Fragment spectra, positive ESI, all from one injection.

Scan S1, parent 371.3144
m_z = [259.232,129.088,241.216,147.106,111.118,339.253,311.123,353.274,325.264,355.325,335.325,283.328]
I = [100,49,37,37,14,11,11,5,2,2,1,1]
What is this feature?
Ion formula probably C22H43O4+. This scan alone may not settle the call. Much of the strong signal is not assigned to this ion. Retention time: 11.7 min.

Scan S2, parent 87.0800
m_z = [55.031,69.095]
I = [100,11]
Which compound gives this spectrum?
Ion formula probably C5H11O+. This scan alone may not settle the call. Much of the strong signal is not assigned to this ion. Retention time: 12.1 min.

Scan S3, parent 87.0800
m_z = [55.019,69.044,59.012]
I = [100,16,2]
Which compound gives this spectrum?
Ion formula probably C5H11O+. This scan alone may not settle the call. Much of the strong signal is not assigned to this ion. Retention time: 12.0 min.

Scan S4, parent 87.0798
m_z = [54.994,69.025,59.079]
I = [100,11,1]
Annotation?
The ion is C5H11O+. This scan alone may not settle the call. Much of the strong signal is not assigned to this ion. Retention time: 13.0 min.

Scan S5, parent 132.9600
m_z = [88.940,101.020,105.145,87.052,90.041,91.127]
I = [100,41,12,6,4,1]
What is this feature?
Reads as inorganic or metal-containing ion. This scan alone may not settle the call. Retention time: 11.8 min.

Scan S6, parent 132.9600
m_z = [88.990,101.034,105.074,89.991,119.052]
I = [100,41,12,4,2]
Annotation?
Reads as inorganic or metal-containing ion. This scan alone may not settle the call. Retention time: 11.8 min.

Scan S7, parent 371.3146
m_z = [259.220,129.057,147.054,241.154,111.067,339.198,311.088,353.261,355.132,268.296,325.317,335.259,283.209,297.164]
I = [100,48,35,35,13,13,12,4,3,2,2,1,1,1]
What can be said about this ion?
Ion formula probably C22H43O4+. This scan alone may not settle the call. Much of the strong signal is not assigned to this ion. Retention time: 11.8 min.

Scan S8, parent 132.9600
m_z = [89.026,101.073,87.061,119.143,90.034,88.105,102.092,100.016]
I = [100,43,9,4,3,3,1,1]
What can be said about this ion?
Reads as inorganic or metal-containing ion. This scan alone may not settle the call. Retention time: 11.8 min.

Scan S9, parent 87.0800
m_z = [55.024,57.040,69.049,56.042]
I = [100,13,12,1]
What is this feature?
Ion formula probably C5H11O+. This scan alone may not settle the call. Much of the strong signal is not assigned to this ion. Retention time: 12.1 min.

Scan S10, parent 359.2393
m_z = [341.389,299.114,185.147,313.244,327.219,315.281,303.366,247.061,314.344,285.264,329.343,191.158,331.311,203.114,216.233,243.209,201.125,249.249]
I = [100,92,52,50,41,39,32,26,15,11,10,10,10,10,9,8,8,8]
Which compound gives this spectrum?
Reads as siloxane background ion. This scan alone may not settle the call. Retention time: 11.8 min.

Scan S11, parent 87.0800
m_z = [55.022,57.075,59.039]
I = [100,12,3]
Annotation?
Ion formula probably C5H11O+. This scan alone may not settle the call. Much of the strong signal is not assigned to this ion. Retention time: 12.1 min.

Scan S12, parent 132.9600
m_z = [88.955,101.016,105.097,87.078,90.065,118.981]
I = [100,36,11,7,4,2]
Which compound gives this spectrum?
Reads as inorganic or metal-containing ion. This scan alone may not settle the call. Retention time: 11.8 min.

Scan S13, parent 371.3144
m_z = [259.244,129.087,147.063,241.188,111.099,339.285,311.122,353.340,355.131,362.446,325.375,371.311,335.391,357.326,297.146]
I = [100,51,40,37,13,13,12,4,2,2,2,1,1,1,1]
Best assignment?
Ion formula probably C22H43O4+. This scan alone may not settle the call. Much of the strong signal is not assigned to this ion. Retention time: 11.7 min.

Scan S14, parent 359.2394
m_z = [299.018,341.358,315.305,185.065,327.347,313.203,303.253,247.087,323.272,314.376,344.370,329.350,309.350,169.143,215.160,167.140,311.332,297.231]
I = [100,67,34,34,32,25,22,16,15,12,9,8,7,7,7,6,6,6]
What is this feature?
Reads as siloxane background ion. This scan alone may not settle the call. Retention time: 11.8 min.

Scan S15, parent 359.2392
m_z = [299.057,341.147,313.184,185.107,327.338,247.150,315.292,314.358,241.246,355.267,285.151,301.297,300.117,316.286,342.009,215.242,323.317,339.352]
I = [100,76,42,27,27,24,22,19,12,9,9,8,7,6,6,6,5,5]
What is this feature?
Reads as siloxane background ion. This scan alone may not settle the call. Retention time: 11.8 min.

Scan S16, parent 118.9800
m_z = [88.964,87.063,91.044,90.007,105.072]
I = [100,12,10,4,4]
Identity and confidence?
Reads as inorganic or metal-containing ion. This scan alone may not settle the call. Retention time: 12.3 min.

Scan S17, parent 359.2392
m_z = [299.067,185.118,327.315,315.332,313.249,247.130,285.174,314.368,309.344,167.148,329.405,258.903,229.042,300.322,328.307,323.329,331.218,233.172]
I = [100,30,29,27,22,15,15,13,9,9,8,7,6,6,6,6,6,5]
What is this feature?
Reads as siloxane background ion. This scan alone may not settle the call. Retention time: 11.8 min.

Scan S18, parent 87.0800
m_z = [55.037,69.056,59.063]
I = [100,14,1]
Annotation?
The ion is C5H11O+. This scan alone may not settle the call. Much of the strong signal is not assigned to this ion. Retention time: 12.2 min.

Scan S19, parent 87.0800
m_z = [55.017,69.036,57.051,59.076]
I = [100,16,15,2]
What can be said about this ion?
Ion formula probably C5H11O+. This scan alone may not settle the call. Much of the strong signal is not assigned to this ion. Retention time: 12.0 min.

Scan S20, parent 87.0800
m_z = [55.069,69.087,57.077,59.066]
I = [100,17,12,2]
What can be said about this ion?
The ion is C5H11O+. This scan alone may not settle the call. Much of the strong signal is not assigned to this ion. Retention time: 12.0 min.

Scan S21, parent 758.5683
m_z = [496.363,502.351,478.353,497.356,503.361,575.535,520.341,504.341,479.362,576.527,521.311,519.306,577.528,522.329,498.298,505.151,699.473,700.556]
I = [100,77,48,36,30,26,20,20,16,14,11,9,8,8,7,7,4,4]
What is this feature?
Ion formula probably C42H81NO8P+. This scan alone may not settle the call. Retention time: 11.9 min.
Annotated peaks: 478.353 C28H48NO5+; 497.356 C25H54O7P+; 502.351 C23H53NO8P+; 504.341 C26H51NO6P+; 519.306 C26H48O8P+; 520.341 C26H51NO7P+; 577.528 C34H74O4P+

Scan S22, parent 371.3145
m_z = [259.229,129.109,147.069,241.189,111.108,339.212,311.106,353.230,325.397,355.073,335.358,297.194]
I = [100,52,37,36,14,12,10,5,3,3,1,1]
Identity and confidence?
Ion formula probably C22H43O4+. This scan alone may not settle the call. Much of the strong signal is not assigned to this ion. Retention time: 11.7 min.

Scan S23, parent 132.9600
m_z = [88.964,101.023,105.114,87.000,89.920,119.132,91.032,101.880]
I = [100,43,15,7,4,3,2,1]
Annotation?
Reads as inorganic or metal-containing ion. This scan alone may not settle the call. Retention time: 11.7 min.

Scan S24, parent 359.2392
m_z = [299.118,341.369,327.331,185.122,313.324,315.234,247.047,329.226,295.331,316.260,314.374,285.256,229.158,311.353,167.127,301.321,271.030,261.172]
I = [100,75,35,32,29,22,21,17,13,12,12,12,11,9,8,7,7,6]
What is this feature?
Reads as siloxane background ion. This scan alone may not settle the call. Retention time: 11.8 min.

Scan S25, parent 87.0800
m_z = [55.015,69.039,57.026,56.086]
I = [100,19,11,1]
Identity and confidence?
Ion formula probably C5H11O+. This scan alone may not settle the call. Much of the strong signal is not assigned to this ion. Retention time: 12.0 min.

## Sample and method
Organism or sample type: Homo sapiens
MS platform: LTQ Orbitrap Velos (Thermo Scientific)
Material: maternal plasma
Study: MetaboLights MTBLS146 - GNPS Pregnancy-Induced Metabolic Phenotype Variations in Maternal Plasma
